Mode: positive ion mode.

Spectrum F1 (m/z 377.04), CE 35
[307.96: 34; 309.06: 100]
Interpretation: Reads as inorganic or metal-containing ion. A better scan would help confirm this. Estimated probability 0.78. tR 15.1 min.

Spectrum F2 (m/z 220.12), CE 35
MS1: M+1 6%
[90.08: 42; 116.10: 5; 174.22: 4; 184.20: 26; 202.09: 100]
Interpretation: Composition C9H18NO5+; not identified further. A better scan would help confirm this. tR 15.3 min.

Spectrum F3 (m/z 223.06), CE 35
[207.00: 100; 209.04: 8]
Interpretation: Reads as siloxane background ion. A better scan would help confirm this. Estimated probability 0.93. tR 26.8 min.

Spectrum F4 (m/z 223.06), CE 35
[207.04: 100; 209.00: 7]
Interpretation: Reads as siloxane background ion. A better scan would help confirm this. Estimated probability 0.93. tR 26.8 min.

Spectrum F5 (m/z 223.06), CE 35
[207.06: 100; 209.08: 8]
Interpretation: Reads as siloxane background ion. A better scan would help confirm this. Estimated probability 0.93. tR 26.9 min.

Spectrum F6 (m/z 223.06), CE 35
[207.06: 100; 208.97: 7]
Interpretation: Reads as siloxane background ion. A better scan would help confirm this. Estimated probability 0.93. The spectrum may be mixed. tR 26.9 min.

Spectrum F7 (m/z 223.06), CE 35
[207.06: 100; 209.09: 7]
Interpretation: Reads as siloxane background ion. A better scan would help confirm this. Estimated probability 0.93. tR 26.9 min.

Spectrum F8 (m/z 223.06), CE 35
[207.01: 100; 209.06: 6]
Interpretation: Reads as siloxane background ion. A better scan would help confirm this. Estimated probability 0.93. The spectrum may be mixed. tR 27.0 min.

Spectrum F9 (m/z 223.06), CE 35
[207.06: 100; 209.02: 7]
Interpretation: Reads as siloxane background ion. A better scan would help confirm this. Estimated probability 0.93. tR 27.0 min.

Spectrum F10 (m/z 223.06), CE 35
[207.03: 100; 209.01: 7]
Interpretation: Reads as siloxane background ion. Estimated probability 0.95. tR 27.0 min.

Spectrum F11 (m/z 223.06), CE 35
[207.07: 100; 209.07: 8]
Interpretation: Reads as siloxane background ion. A better scan would help confirm this. Estimated probability 0.93. tR 27.2 min.

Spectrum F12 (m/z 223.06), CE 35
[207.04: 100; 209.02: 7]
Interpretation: Reads as siloxane background ion. Estimated probability 0.95. tR 27.3 min.

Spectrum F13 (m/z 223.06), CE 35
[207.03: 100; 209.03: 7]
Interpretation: Reads as siloxane background ion. A better scan would help confirm this. Estimated probability 0.93. tR 27.3 min.

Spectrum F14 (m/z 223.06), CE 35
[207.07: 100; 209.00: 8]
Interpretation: Reads as siloxane background ion. A better scan would help confirm this. Estimated probability 0.93. tR 27.3 min.

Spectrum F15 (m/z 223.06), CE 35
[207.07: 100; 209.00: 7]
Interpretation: Reads as siloxane background ion. A better scan would help confirm this. Estimated probability 0.93. tR 27.4 min.

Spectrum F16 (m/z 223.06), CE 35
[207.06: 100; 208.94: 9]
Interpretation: Reads as siloxane background ion. A better scan would help confirm this. Estimated probability 0.93. tR 27.4 min.

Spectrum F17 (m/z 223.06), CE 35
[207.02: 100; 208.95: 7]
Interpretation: Reads as siloxane background ion. A better scan would help confirm this. Estimated probability 0.93. tR 27.4 min.

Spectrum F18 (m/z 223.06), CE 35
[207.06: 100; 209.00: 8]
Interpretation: Reads as siloxane background ion. A better scan would help confirm this. Estimated probability 0.93. The spectrum may be mixed. tR 27.5 min.

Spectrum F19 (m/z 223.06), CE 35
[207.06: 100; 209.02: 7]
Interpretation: Reads as siloxane background ion. A better scan would help confirm this. Estimated probability 0.93. tR 27.5 min.

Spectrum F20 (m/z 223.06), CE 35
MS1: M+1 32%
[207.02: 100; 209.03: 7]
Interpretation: Reads as siloxane background ion. A better scan would help confirm this. Estimated probability 0.93. tR 28.7 min.

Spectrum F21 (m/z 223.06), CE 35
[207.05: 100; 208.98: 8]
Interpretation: Reads as siloxane background ion. A better scan would help confirm this. Estimated probability 0.93. tR 28.8 min.

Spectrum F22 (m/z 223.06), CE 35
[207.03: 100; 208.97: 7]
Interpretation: Reads as siloxane background ion. A better scan would help confirm this. Estimated probability 0.93. tR 28.8 min.

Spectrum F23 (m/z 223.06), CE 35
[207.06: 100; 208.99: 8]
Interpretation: Reads as siloxane background ion. A better scan would help confirm this. Estimated probability 0.93. tR 28.8 min.

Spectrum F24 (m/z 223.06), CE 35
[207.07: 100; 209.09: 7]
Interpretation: Reads as siloxane background ion. A better scan would help confirm this. Estimated probability 0.93. The spectrum may be mixed. tR 28.8 min.

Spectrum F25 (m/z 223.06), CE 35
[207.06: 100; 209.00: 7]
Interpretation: Reads as siloxane background ion. A better scan would help confirm this. Estimated probability 0.93. tR 28.9 min.

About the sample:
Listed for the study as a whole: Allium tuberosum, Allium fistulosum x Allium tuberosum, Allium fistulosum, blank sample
Mass spectrometer: LTQ-FT (Thermo Fisher Scientific)
Sample: organism: Allium tuberosum; tissue: leaf; cultivar: Kinumidori
Data set: Comaparaive metabolite analysis of three Allium species
Repository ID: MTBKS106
